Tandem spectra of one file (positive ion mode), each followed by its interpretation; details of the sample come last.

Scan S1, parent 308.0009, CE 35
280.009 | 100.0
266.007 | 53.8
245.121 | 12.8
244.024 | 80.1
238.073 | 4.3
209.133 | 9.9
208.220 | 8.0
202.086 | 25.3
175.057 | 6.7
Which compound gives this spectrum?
Reads as inorganic or metal-containing ion. This scan alone may not settle the call. It comes off at 0.0 min.

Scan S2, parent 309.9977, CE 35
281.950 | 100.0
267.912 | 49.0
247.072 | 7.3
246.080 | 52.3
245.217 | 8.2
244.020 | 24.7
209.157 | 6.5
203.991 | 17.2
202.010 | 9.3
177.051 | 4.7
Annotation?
Reads as inorganic or metal-containing ion. This scan alone may not settle the call. It comes off at 0.0 min.

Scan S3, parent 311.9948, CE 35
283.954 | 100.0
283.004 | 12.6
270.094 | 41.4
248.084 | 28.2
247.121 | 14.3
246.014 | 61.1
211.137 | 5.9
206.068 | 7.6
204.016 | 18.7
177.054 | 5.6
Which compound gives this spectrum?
Reads as inorganic or metal-containing ion. This scan alone may not settle the call. It comes off at 0.1 min.

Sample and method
Species named by the depositors: Brassica oleracea var. capitata
Acquired on: LTQ-FT (Thermo Fisher Scientific)
Sample: tissue: leaf; cultivar: T-767; organism: Brassica oleracea var. capitata
Study: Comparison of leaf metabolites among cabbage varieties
